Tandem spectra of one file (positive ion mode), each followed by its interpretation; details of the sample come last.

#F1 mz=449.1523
tall [above 50% of base peak]: 286.026 [C15H9ClNO3+ (loss of C7H17NO3)]
medium [15-50%]: 287.031	288.021
short [below 15%]: 86.059	147.118	183.113 [C9H15N2O2+]	253.196 [C19H25+ (loss of C3HClN2O6)]	258.031 [C14H9ClNO2+ (loss of C8H17NO4)]	259.039	260.036	269.186	318.008	318.054 [C16H13ClNO4+ (loss of C6H13NO2)]	319.052	320.052	346.094	364.090	366.095
ID: C22H26ClN2O6+; most likely C22H25ClN2O6 as [M+H]+. No structure assigned. tR 4.3 min.
Possible structures for C22H25ClN2O6 [M+H]+ (probability): 22% CCOC(=O)c1c(COCCNC(C)=O)nc(C)c(C(=O)OC)c1-c1ccccc1Cl (in silico); 78% none of these

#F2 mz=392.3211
tall [above 50% of base peak]: 357.277 [C24H37O2+ (loss of H2O + NH3)]
medium [15-50%]: 109.099	121.103	133.101 [C10H13+]	135.119 [C10H15+]	147.118 [C11H15+]	159.116 [C12H15+]	161.135	177.127 [C12H17O+]	201.162 [C15H21+ (loss of C9H21NO3)]	207.137 [C13H19O2+ (loss of C11H23NO)]	215.178 [C16H23+ (loss of C8H19NO3)]	221.155 [C14H21O2+ (loss of C10H21NO)]	247.171 [C16H23O2+ (loss of C8H19NO)]	261.186 [C17H25O2+ (loss of C7H17NO)]	275.201 [C18H27O2+ (loss of C6H15NO)]	358.283	374.301 [C24H40NO2+ (loss of H2O)]
ID: C24H42NO3+; most likely C24H41NO3 as [M+H]+. No structure assigned. Class: Steroids and steroid derivatives. tR 4.1 min.
Possible structures for C24H41NO3 [M+H]+ (probability): 11% CC(CCC(=O)O)C1CCC2C3C(O)CC4CC(N)CCC4(C)C3CCC12C; 8% CC(CCC(=O)O)C1CCC2C3CCC4CC(N)CCC4(C)C3CC(O)C12C; 81% none of these

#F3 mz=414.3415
tall [above 50% of base peak]: 414.340 [C27H44NO2+ precursor]
medium [15-50%]: 112.075 [C6H10NO+]	255.208 [C19H27+ (loss of C8H17NO2)]
short [below 15%]: 105.069 [C8H9+]	119.084 [C9H11+]	145.098	147.116 [C11H15+]	159.114	161.133 [C12H17+]	162.137	171.116 [C13H15+]	184.123	197.132 [C15H17+]	230.121	289.126	299.196	323.127	339.218
ID: Best ion formula, uncertain: C27H44NO2+. A better scan would help confirm this. tR 4.0 min.

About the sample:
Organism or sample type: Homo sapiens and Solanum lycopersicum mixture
MS platform: maXis
Extract: 70/30 methanol/water, SPE Oasis HLB
Serum percent: 0
Material: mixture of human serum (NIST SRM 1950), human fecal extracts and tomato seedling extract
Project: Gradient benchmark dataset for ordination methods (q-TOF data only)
